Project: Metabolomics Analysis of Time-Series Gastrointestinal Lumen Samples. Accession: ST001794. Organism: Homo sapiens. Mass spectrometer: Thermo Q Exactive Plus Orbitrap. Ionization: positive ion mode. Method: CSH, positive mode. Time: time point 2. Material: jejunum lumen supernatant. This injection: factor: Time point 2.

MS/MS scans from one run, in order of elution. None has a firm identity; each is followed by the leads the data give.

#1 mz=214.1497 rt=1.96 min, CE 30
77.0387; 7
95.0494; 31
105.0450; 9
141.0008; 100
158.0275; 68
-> No annotation. The spectrum may be mixed.

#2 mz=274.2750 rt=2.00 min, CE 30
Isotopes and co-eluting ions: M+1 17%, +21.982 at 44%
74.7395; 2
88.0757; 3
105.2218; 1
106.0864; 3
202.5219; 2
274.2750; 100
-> The ion is C16H36NO2+. A better scan would help confirm this. Confidence 0.98.
Assigned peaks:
  88.0757 C4H10NO+
  106.0864 C4H12NO2+
  274.2750 C16H36NO2+ (precursor)
Ranked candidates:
  Palmitic acid, CCCCCCCCCCCCCCCC(=O)O as [M+NH4]+ (0.30)
  Lauryldiethanolamine, CCCCCCCCCCCCN(CCO)CCO as [M+H]+ (0.09)
  something else (0.61)

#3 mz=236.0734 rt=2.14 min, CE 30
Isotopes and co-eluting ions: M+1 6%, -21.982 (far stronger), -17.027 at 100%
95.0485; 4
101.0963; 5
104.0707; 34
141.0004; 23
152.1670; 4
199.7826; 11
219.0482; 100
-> By mass alone: 104.0707 C4H10NO2+.

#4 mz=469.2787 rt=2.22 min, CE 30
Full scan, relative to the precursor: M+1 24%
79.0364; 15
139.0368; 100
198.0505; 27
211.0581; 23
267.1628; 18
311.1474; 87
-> Tentative formulas, best first: C23H42NaO8+, score 0.43.

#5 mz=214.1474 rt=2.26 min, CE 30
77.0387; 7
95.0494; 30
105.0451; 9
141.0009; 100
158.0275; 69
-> Not annotated. The spectrum may be mixed.

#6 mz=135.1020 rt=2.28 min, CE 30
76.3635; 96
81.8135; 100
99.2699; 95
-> The ion is C6H15O3+. A better scan would help confirm this. Some main peaks are unassigned, so the spectrum may be mixed.

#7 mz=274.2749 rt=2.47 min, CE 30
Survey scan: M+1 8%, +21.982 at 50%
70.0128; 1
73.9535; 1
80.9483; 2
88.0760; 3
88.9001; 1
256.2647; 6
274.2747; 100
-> The ion is C16H36NO2+. Confidence 0.99.
Assigned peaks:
  88.0760 C4H10NO+
  256.2647 C16H34NO+ (loss of H2O)
  274.2747 C16H36NO2+ (precursor)
Ranked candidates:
  Palmitic acid, CCCCCCCCCCCCCCCC(=O)O as [M+NH4]+ (0.30)
  Lauryldiethanolamine, CCCCCCCCCCCCN(CCO)CCO as [M+H]+ (0.10)
  something else (0.60)

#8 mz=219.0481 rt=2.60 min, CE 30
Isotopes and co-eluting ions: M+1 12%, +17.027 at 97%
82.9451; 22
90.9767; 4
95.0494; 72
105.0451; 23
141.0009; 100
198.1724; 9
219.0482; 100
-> [M+H]+ of C12H10O2S, probably Diphenylsulfone, O=S(=O)(c1ccccc1)c1ccccc1. Class: Benzene and substituted derivatives. Confidence 0.88.
Assigned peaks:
  95.0494 C6H7O+
  141.0009 C6H5O2S+ from *S(=O)(=O)c1ccccc1
  219.0482 C12H11O2S+ (precursor)
Ranked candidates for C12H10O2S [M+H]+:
  Diphenylsulfone, O=S(=O)(c1ccccc1)c1ccccc1 (0.88)
  something else (0.12)

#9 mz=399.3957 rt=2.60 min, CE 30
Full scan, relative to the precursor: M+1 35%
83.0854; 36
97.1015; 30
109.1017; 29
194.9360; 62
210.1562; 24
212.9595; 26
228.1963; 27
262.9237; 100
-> By mass alone: 109.1017 C8H13+, 97.1015 C7H13+, 83.0854 C6H11+.

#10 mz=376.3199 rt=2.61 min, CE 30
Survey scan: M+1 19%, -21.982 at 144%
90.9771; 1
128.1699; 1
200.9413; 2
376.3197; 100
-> The ion is C22H43NNaO2+. This ion alone may not settle the call.

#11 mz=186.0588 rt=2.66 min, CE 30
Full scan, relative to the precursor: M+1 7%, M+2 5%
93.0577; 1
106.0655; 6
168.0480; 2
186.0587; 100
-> Tentative composition C8H12NO2S+. This spectrum alone may not be enough to confirm it. Confidence 0.79.
Assigned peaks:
  93.0577 C6H7N+•
  106.0655 C7H8N+ (loss of CH4O2S)
  168.0480 C8H10NOS+ (loss of H2O)
  186.0587 C8H12NO2S+ (precursor)

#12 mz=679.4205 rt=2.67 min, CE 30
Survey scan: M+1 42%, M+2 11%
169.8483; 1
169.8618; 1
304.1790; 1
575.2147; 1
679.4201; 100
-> The ion is C39H60NaO8+. This ion alone may not settle the call.

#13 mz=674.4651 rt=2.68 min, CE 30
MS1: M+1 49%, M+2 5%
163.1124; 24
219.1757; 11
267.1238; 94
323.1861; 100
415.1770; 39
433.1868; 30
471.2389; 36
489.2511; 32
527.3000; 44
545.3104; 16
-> [M+NH4]+ of C39H60O8, probably CC(C)(C)c1cc(CCC(=O)OCC(CO)(CO)COC(=O)CCc2cc(C(C)(C)C)c(O)c(C(C)(C)C)c2)cc(C(C)(C)C)c1O. Class: Benzene and substituted derivatives. Confidence 0.77.
Assigned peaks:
  163.1124 C11H15O+
  219.1757 C15H23O+ from *Cc1cc(C(C)(C)C)c(O)c(C(C)(C)C)c1
  267.1238 C14H19O5+
  323.1861 C18H27O5+
  433.1868 C23H29O8+
  489.2511 C27H37O8+
Ranked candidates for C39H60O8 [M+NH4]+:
  CC(C)(C)c1cc(CCC(=O)OCC(CO)(CO)COC(=O)CCc2cc(C(C)(C)C)c(O)c(C(C)(C)C)c2)cc(C(C)(C)C)c1O (0.77)
  something else (0.23)

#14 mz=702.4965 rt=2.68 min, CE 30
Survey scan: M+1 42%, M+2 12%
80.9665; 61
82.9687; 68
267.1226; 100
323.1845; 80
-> Tentative composition C41H68NO8+. A better scan would help confirm this.

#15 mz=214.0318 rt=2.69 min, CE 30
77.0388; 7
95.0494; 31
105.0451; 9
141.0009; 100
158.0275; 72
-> Not annotated. The spectrum may be mixed.
